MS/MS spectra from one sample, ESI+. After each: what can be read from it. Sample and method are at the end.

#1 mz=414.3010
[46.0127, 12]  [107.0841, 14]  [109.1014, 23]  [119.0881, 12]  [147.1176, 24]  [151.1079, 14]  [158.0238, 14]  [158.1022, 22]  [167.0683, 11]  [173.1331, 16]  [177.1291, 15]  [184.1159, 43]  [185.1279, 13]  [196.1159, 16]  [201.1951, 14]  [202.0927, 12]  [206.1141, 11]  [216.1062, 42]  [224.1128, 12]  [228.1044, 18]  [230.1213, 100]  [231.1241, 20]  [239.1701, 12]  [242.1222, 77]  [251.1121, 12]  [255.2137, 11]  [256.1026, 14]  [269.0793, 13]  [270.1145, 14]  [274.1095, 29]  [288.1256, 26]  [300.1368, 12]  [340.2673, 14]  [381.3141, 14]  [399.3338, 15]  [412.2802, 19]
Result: Ion formula probably C26H40NO3+. This scan alone may not settle the call. Much of the strong signal is not assigned to this ion. Retention 402 s.

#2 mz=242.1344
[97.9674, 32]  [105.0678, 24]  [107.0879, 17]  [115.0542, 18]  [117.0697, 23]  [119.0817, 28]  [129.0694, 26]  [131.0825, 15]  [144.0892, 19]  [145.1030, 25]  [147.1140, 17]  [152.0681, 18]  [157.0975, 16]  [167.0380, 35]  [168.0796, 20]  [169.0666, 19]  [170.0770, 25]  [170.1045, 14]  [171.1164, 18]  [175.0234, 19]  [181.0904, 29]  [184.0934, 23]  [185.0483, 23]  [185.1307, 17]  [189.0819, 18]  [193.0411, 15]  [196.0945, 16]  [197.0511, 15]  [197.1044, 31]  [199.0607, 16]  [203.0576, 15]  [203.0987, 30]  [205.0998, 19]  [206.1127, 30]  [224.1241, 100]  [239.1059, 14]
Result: Mass differences fit H2O to 224.1241, 2 H2O to 206.1127. No confident formula. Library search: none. Retention 433 s.

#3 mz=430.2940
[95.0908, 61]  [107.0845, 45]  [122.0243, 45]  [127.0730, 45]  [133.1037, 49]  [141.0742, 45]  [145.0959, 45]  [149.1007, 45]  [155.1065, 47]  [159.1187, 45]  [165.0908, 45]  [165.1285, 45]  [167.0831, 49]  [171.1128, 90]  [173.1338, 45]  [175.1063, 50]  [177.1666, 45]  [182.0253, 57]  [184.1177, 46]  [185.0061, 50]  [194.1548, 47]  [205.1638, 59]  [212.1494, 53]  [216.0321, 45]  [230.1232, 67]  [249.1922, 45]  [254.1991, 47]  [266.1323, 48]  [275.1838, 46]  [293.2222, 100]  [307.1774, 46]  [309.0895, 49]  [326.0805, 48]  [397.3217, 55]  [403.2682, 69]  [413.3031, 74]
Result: Ion formula probably C26H40NO4+. This scan alone may not settle the call. Retention 420 s.

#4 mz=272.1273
[91.0411, 9]  [105.0682, 8]  [115.0538, 22](C9H7+)  [116.0608, 10]  [117.0716, 9]  [135.0444, 33](C8H7O2+)  [139.9802, 7]  [142.9639, 10]  [143.0525, 27]  [144.0545, 15]  [147.1133, 8]  [148.0855, 11]  [155.0819, 10]  [156.8917, 8]  [156.9813, 8]  [157.0212, 9]  [159.0452, 7]  [161.0746, 8]  [167.1398, 10]  [168.0430, 8](C11H6NO+)  [170.0537, 8]  [171.0411, 16]  [171.1181, 8]  [173.0607, 12]  [174.0900, 8]  [189.0567, 11]  [189.1660, 9]  [201.0547, 100](C12H9O3+ loss of C4H9N)  [202.0561, 19]  [205.1299, 7]  [211.0710, 7]  [211.0913, 7]  [219.1491, 8]  [249.0040, 7]  [266.0126, 8]  [272.1254, 13](C16H18NO3+ precursor)
Result: Tentatively Piperyline, O=C(C=CC=Cc1ccc2c(c1)OCO2)N1CCCC1 (C16H17NO3, [M+H]+). Class: Benzodioxoles. (p = 0.56). Retention 412 s.
Structure candidates for C16H17NO3 [M+H]+, most likely first: Piperyline, O=C(C=CC=Cc1ccc2c(c1)OCO2)N1CCCC1 56%; something else 44%

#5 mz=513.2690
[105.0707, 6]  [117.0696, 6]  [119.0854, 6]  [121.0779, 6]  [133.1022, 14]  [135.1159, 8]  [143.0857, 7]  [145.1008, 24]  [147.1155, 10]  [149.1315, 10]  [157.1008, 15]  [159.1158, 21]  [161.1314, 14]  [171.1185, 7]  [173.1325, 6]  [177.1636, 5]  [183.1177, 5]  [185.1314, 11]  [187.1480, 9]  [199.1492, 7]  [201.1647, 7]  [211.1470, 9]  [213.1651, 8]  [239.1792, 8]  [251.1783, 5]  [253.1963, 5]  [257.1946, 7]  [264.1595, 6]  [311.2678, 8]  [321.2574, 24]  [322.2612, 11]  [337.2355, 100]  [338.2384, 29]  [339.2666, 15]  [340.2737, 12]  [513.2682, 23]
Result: Mass differences fit C6H8O6 to 337.2355. By mass alone: 173.1325 C13H17+, 161.1314 C12H17+, 159.1158 C12H15+, 157.1008 C12H13+, 149.1315 C11H17+, 145.1008 C11H13+, 143.0857 C11H11+, 135.1159 C10H15+, 119.0854 C9H11+, 117.0696 C9H9+. No confident formula. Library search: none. Retention 405 s.

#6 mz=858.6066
[149.1323, 3]  [158.0802, 4](C7H12NO3+)  [175.1459, 2]  [189.1630, 2]  [201.1648, 5]  [321.2562, 4]  [339.2690, 8](C24H35O+)  [340.2705, 3]  [355.2629, 9](C24H35O2+)  [356.2631, 4]  [373.2752, 5]  [374.2766, 2]  [381.3144, 7](C27H41O+)  [399.3233, 9](C27H43O2+)  [414.2996, 100](C26H40NO3+)  [415.3029, 31]  [416.3040, 3]  [417.3340, 12](C27H45O3+)  [432.3104, 37](C26H42NO4+)  [433.3133, 12]  [447.2485, 11]  [448.2526, 4]  [449.2453, 3]  [450.3206, 5](C26H44NO5+)  [451.3200, 3]  [465.2482, 3]  [855.5261, 3]
Result: Ion formula probably C50H84NO10+. This ion alone may not settle the call. (p = 0.67). Retention 437 s.

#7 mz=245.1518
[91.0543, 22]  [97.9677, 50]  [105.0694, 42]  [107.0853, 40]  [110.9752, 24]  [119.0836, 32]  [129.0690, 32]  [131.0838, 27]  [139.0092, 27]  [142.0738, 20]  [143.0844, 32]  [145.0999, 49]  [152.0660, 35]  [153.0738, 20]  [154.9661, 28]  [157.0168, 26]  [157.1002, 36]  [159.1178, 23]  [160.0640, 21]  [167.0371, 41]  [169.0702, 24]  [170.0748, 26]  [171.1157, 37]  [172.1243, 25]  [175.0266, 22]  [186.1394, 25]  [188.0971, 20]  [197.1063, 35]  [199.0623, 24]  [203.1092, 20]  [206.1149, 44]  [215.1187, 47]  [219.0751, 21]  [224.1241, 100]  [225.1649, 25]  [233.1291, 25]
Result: Ion formula probably C16H21O2+. This scan alone may not settle the call. Much of the strong signal is not assigned to this ion. Retention 434 s.

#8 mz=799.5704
[102.0662, 6]  [133.1031, 5]  [134.0865, 5]  [159.1236, 7]  [171.1205, 10]  [187.1454, 7]  [195.1004, 6](C11H15O3+)  [197.1343, 6]  [207.1390, 6]  [221.1544, 6]  [241.1938, 6](C18H25+)  [259.1650, 5]  [260.1350, 6]  [326.2492, 6]  [337.2522, 10](C24H33O+)  [340.1047, 6]  [353.2451, 10](C24H33O2+)  [353.3323, 5]  [354.2460, 8]  [354.2820, 5]  [355.2621, 100](C24H35O2+)  [356.2651, 32]  [357.2741, 7]  [371.2598, 12]  [373.2740, 43](C24H37O3+)  [374.2758, 6]  [389.2290, 5]  [389.2635, 14]  [390.2936, 5]  [391.2001, 7]  [392.2437, 8]  [393.2596, 10]  [395.2450, 12]  [395.2785, 16](C23H39O5+)  [527.3601, 5]  [577.8588, 5]
Result: Ion formula probably C48H79O9+. This ion alone may not settle the call. (p = 0.87). Retention 428 s.

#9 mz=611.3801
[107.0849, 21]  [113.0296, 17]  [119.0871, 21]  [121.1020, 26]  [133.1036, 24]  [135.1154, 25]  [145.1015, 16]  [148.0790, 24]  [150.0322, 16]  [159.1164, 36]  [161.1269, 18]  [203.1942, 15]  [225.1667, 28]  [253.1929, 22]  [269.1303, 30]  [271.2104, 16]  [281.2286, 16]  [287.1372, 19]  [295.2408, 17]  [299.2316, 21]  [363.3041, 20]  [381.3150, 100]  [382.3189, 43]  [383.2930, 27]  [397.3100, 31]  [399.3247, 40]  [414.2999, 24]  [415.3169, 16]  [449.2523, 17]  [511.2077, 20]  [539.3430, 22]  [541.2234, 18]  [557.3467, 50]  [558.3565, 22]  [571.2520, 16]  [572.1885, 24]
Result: Ion formula probably C33H55O10+. Retention 404 s.

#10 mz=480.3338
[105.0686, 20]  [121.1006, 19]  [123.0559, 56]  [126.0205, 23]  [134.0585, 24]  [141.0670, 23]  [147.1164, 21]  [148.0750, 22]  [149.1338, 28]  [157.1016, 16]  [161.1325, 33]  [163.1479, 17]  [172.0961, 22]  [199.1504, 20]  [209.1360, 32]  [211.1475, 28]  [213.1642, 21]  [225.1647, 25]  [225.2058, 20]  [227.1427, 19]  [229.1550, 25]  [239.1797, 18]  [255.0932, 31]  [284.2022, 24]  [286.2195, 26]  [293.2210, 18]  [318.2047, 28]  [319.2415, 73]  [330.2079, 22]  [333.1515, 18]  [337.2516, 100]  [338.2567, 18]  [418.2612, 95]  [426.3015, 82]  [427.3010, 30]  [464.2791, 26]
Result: Tentatively Ala-CA, CC(NC(=O)CCC(C)C1CCC2C3C(O)CC4CC(O)CCC4(C)C3CC(O)C12C)C(=O)O or a related isomer (C27H45NO6, [M+H]+). Retention 401 s.

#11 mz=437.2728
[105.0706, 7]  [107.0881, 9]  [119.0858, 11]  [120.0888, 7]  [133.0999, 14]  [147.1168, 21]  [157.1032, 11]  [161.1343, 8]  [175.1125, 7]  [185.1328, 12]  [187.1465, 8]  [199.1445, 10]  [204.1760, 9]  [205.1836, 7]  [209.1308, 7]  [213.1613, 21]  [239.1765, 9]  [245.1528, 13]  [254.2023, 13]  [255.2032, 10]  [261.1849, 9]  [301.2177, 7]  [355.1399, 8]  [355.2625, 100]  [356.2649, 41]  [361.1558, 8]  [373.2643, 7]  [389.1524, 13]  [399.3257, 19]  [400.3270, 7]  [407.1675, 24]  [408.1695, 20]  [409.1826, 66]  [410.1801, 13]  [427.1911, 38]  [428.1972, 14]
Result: By mass alone: 147.1168 C11H15+, 119.0858 C9H11+. No confident formula. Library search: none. Retention 434 s.

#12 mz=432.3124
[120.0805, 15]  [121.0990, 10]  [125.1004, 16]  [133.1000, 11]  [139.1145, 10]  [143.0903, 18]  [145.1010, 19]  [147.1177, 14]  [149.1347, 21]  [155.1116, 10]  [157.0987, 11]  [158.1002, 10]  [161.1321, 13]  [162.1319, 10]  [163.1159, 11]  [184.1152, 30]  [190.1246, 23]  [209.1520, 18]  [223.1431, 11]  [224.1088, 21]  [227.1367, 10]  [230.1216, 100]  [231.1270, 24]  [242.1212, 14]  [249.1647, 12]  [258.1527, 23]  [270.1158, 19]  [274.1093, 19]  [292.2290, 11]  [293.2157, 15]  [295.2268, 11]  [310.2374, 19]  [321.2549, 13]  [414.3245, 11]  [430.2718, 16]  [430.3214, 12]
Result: By mass alone: 161.1321 C12H17+, 145.1010 C11H13+, 133.1000 C10H13+, 120.0805 C8H10N+. Candidate ion formulas, none certain: C23H46NO4S+ 0.21. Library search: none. Retention 403 s.

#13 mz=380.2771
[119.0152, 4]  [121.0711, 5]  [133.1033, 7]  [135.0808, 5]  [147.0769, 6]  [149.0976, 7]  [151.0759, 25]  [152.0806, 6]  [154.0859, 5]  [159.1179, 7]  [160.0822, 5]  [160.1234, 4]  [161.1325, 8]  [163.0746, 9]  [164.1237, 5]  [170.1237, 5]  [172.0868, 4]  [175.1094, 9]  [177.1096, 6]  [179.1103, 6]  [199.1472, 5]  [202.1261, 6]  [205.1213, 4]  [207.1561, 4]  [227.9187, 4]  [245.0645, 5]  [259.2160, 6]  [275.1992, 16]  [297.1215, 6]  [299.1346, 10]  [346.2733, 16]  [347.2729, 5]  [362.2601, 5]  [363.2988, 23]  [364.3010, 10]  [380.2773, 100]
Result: By mass alone: 161.1325 C12H17+, 151.0759 C9H11O2+, 135.0808 C9H11O+. No confident formula. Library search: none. Retention 412 s.

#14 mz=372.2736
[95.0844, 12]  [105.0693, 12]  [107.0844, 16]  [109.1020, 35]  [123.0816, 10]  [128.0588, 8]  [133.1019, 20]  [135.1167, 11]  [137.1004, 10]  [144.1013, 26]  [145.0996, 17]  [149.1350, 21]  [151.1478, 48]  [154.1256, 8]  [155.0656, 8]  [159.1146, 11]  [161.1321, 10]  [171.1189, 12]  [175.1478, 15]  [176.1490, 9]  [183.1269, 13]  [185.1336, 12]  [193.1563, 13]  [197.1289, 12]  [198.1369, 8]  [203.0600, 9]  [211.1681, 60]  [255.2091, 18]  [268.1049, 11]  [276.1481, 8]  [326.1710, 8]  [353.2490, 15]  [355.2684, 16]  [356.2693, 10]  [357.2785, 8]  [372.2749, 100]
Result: Ion formula probably C20H38NO5+. Retention 407 s.

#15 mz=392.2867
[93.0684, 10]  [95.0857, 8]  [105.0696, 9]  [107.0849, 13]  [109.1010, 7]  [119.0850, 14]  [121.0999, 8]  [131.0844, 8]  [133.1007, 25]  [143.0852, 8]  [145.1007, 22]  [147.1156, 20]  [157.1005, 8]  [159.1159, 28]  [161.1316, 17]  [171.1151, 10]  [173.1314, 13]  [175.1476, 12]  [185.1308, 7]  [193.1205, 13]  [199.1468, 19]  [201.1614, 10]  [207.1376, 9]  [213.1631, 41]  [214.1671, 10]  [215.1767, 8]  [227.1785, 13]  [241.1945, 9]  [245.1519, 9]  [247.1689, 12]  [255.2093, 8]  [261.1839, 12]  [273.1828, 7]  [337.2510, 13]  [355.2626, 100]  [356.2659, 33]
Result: Ion formula probably C24H39O4+. Class: Steroids and steroid derivatives. The selected precursor is its M+1 isotope peak. (p = 0.86). Retention 438 s.

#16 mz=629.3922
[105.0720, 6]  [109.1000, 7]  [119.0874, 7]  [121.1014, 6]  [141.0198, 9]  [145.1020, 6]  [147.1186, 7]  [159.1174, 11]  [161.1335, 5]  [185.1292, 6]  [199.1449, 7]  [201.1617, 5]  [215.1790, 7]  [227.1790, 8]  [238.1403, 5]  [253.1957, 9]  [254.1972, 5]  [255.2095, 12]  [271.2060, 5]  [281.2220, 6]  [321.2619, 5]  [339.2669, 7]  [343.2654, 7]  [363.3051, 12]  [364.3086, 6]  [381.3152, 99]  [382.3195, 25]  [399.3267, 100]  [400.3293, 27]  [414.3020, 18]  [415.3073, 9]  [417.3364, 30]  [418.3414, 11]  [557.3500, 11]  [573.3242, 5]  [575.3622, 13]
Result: Ion formula probably C33H57O11+. This ion alone may not settle the call. Retention 401 s.

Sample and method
Listed for the study as a whole: Homo sapiens, Rattus norvegicus
Mass spectrometer: maXis
Preparation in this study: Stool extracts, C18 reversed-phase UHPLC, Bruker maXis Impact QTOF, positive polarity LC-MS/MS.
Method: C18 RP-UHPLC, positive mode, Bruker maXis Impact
Material: stool
Title: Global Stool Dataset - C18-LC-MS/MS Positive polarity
Tags: Stool
Repository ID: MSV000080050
